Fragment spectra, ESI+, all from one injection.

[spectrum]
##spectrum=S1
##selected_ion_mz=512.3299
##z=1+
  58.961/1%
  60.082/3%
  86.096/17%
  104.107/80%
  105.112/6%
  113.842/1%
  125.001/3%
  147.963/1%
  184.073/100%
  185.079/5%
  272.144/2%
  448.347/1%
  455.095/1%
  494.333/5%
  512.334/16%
By mass alone: 104.107 C5H14NO+, 86.096 C5H12N+. Commonly read as 104.107 (choline), though other structures fit. RT = 2.7 min

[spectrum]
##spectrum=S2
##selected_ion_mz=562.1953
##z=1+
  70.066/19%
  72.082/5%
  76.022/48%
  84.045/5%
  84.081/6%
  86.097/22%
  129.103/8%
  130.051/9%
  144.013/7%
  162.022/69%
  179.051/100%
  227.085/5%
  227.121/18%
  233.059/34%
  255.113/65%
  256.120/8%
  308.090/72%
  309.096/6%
By mass alone: 130.051 C5H8NO3+, 86.097 C5H12N+, 84.081 C5H10N+, 70.066 C4H8N+. Commonly read as 86.097 (leucine or isoleucine immonium), 70.066 (proline immonium), though other structures fit. RT = 2.1 min

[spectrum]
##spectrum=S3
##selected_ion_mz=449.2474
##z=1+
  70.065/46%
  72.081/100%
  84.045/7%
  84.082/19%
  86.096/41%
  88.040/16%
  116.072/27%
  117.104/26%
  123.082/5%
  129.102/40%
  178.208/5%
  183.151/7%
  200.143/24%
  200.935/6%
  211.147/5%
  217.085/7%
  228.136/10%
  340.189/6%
By mass alone: 88.040 C3H6NO2+, 86.096 C5H12N+, 84.082 C5H10N+, 84.045 C4H6NO+, 72.081 C4H10N+, 70.065 C4H8N+. Commonly read as 86.096 (leucine or isoleucine immonium), 84.082 (lysine or pipecolate immonium), 70.065 (proline immonium), though other structures fit. Candidate ion formulas, none certain: C24H37N2O4S+ (73% of fragment height). RT = 1.5 min

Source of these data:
Organism: Mus musculus
Mass spectrometer: Q-Exactive
Preparation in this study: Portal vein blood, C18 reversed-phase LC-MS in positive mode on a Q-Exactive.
Sample metadata: method: C18 reversed-phase, positive mode, Q-Exactive; medium: high-fat diet; treatment: air (control); latitude and longitude as deposited: 32.84 N, 117.26 W; genotype: LDLR knockout; time: 8 weeks; material: portal vein blood
Dataset: Mouse Blood Metabolites
Tags: Mouse, Blood
